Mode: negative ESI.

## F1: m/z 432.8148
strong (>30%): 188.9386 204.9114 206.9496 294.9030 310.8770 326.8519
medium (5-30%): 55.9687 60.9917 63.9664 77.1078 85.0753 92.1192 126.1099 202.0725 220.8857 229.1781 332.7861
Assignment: Reads as inorganic or metal-containing ion. Retention 1178 s. Collision energy 35.

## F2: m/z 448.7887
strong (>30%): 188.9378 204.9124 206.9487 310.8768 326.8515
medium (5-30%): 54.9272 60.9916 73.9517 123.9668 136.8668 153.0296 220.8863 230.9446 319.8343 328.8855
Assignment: Reads as inorganic or metal-containing ion. Retention 1185 s. Collision energy 35.

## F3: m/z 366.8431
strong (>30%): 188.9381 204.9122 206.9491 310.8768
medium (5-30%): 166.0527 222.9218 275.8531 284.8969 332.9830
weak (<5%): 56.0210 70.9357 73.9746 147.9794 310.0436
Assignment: Reads as inorganic or metal-containing ion. Retention 1189 s. Collision energy 35.

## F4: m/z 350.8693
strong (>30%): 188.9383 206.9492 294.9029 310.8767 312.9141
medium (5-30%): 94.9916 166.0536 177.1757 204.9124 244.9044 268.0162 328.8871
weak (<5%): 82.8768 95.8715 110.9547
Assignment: Reads as inorganic or metal-containing ion. Retention 1207 s. Collision energy 35.

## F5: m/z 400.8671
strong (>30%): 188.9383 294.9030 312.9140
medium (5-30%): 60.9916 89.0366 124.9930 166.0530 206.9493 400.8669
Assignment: Reads as inorganic or metal-containing ion. Retention 1210 s. Collision energy 35.

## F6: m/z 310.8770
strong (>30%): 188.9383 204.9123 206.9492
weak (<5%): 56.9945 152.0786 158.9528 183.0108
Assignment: Reads as inorganic or metal-containing ion. Retention 1224 s. Collision energy 35.

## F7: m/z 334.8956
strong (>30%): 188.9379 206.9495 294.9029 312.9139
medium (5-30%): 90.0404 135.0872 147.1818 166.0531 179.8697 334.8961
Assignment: Reads as inorganic or metal-containing ion. Retention 1235 s. Collision energy 35.

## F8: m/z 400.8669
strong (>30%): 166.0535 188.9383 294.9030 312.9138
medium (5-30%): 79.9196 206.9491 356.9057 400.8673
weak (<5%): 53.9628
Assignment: Reads as inorganic or metal-containing ion. Retention 1235 s. Collision energy 35.

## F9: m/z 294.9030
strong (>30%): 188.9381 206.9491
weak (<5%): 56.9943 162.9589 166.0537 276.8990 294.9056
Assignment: Reads as inorganic or metal-containing ion. Retention 1239 s. Collision energy 35.

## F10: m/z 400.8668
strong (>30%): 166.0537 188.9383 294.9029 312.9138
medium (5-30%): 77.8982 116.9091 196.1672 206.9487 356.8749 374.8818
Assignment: Reads as inorganic or metal-containing ion. Retention 1263 s. Collision energy 35.

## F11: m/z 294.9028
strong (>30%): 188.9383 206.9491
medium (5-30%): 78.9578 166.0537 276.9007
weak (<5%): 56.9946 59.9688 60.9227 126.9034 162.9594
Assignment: Reads as inorganic or metal-containing ion. Retention 1281 s. Collision energy 35.

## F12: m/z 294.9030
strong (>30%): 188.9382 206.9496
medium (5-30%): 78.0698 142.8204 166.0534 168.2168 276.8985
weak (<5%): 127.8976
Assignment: Reads as inorganic or metal-containing ion. Retention 1312 s. Collision energy 35.

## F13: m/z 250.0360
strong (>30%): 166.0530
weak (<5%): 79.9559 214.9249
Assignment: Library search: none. Formula candidates: C8H9FNO7- 0.93. Top candidate: [M-H]- of C8H10FNO7. Retention 1323 s. Collision energy 35.

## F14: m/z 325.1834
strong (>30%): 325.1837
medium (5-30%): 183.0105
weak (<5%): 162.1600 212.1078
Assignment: Ion formula probably C18H29O3S-. Retention 1503 s. Collision energy 35.

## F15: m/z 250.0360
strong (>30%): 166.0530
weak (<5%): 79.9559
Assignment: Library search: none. Formula candidates: C8H9FNO7- 0.99. Top candidate: [M-H]- of C8H10FNO7. Retention 1542 s. Collision energy 35.

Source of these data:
Organism or sample type: Mus musculus
Acquired on: Thermo Q Exactive Orbitrap
Study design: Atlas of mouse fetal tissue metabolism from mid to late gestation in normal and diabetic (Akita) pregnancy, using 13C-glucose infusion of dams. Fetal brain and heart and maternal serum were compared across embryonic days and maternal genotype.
Sample: treatment: 13C-glucose infusion of dam for 3 hours; genotype: Akita diabetic dam; health: diabetic pregnancy (hyperglycemic); material: fetal heart; time: embryonic day 10
Data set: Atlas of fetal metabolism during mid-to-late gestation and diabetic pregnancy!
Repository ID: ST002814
